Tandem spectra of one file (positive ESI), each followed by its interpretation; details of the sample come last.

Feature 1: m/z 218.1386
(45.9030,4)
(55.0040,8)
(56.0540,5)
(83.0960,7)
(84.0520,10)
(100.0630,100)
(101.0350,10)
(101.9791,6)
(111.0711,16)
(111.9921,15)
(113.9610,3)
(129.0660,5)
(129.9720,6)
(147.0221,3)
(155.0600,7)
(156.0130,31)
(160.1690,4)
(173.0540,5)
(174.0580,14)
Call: Ion formula probably C10H20NO4+. Much of the strong signal is not assigned to this ion. It comes off at 3154 s.

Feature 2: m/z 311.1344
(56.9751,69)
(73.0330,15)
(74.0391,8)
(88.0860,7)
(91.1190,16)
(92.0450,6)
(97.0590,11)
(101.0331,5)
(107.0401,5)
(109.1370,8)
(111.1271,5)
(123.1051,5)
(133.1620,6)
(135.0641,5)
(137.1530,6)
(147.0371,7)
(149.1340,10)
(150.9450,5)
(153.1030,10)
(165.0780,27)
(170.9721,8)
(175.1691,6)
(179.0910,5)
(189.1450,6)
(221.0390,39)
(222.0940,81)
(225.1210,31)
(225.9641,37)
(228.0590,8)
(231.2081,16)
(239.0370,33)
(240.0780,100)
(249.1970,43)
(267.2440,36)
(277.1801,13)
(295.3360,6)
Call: Likely siloxane background ion. A better scan would help confirm this. It comes off at 3154 s.

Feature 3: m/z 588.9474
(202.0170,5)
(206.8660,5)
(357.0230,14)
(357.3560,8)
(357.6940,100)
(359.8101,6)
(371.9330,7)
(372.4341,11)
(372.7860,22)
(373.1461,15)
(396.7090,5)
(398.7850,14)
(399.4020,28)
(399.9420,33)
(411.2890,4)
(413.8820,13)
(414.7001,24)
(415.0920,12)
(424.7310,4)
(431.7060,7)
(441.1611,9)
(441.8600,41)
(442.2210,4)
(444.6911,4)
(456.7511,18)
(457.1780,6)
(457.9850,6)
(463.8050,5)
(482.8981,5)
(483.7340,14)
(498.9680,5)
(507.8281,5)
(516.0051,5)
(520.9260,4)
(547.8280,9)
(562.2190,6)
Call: Likely inorganic or metal-containing ion. It comes off at 3155 s.

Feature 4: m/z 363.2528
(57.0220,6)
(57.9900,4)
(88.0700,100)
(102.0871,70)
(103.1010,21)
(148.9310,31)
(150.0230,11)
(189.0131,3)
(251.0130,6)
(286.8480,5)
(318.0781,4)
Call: Ion formula probably C22H35O4+. Much of the strong signal is not assigned to this ion. It comes off at 3155 s.

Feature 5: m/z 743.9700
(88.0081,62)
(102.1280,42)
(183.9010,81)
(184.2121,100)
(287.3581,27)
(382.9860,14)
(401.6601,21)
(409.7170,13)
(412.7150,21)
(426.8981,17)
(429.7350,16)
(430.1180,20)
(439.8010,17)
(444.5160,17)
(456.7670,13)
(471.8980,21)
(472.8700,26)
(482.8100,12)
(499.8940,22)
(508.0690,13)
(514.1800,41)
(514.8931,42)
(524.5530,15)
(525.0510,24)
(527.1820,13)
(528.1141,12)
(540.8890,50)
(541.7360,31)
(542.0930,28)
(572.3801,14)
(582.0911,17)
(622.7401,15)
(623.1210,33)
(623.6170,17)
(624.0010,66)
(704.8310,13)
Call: Mass differences fit C8H13NO5 to 540.8890. It comes off at 3155 s.

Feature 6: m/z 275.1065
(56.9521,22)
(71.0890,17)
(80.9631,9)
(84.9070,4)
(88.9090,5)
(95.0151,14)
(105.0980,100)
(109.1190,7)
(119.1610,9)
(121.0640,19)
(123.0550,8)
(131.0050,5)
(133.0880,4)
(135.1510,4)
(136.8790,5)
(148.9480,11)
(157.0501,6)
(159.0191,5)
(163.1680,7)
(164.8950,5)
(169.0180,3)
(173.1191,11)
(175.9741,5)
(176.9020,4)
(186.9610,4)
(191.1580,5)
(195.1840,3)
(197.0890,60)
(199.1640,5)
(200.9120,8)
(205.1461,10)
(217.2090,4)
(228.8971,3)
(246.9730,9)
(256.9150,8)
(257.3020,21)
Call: No confident match or formula. It comes off at 3155 s.

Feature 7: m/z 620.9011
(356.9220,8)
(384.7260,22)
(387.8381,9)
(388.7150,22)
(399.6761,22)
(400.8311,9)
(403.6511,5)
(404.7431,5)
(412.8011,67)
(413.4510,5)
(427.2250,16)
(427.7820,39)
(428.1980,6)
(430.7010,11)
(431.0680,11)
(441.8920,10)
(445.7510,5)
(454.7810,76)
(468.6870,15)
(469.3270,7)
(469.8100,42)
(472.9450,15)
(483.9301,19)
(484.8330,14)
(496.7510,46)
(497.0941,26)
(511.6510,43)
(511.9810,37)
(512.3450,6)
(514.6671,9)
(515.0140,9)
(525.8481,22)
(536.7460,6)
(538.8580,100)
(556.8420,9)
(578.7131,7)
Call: Likely inorganic or metal-containing ion. It comes off at 3155 s.

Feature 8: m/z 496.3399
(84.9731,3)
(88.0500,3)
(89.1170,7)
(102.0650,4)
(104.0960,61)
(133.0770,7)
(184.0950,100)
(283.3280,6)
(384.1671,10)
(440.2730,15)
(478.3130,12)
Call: Ion formula probably C24H51NO7P+. A better scan would help confirm this. It comes off at 3156 s.

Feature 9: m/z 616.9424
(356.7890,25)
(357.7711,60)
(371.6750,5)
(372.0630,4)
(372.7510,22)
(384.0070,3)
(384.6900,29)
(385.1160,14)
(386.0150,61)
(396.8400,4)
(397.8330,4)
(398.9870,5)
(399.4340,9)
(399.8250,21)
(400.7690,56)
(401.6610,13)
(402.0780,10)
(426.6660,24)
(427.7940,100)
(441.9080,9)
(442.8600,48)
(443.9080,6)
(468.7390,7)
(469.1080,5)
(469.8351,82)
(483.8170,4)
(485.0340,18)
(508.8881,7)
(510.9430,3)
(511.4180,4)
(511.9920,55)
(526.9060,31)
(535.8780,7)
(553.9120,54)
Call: Likely inorganic or metal-containing ion. It comes off at 3156 s.

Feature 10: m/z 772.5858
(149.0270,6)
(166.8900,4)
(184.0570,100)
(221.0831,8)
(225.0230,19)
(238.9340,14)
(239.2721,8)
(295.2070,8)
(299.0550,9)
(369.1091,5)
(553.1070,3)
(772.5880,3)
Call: Ion formula probably C43H83NO8P+. A better scan would help confirm this. It comes off at 3156 s.

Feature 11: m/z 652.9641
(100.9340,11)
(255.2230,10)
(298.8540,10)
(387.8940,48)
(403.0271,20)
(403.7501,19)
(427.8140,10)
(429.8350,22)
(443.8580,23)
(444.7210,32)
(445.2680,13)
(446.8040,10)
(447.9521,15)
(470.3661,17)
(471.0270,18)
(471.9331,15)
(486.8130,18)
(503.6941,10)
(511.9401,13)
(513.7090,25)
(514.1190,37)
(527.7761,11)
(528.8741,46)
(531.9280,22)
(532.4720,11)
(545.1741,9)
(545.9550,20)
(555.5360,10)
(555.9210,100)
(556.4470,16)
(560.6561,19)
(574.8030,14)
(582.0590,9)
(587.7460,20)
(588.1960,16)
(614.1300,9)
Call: Likely inorganic or metal-containing ion. It comes off at 3156 s.

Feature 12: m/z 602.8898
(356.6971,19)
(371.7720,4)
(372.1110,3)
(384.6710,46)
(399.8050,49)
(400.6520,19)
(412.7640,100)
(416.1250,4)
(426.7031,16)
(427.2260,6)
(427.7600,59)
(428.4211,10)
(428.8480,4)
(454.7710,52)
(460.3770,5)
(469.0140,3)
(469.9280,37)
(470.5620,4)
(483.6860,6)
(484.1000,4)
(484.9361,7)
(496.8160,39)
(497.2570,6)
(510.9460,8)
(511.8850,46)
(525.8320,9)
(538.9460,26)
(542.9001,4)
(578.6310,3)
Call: Likely inorganic or metal-containing ion. It comes off at 3156 s.

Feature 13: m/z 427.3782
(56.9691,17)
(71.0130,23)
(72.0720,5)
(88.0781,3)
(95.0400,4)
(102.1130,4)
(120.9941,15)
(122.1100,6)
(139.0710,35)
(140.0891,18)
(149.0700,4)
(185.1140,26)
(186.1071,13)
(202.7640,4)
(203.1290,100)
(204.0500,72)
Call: The ion is C26H51O4+. A better scan would help confirm this. Much of the strong signal is not assigned to this ion. It comes off at 3157 s.

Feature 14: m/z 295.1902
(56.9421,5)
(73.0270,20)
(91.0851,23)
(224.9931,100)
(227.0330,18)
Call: Ion formula probably C17H27O4+. Another ion of the same compound would help confirm this. Much of the strong signal is not assigned to this ion. It comes off at 3157 s.

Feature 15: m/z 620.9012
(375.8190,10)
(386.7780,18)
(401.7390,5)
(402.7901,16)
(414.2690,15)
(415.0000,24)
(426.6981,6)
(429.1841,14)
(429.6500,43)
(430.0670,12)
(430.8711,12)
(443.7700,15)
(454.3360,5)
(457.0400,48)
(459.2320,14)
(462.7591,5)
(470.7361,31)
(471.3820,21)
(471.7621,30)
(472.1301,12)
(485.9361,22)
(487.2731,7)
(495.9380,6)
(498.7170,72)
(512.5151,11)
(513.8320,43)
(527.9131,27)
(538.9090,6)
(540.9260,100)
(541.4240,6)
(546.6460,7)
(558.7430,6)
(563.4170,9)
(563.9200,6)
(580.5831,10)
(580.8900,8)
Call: Likely inorganic or metal-containing ion. It comes off at 3157 s.

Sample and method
Species: Homo sapiens
Acquired on: Orbitrap Eclipse
Preparation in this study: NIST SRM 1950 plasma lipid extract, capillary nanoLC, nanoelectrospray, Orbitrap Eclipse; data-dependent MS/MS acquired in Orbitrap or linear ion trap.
Method: MS/MS in quadrupole linear ion trap
Material: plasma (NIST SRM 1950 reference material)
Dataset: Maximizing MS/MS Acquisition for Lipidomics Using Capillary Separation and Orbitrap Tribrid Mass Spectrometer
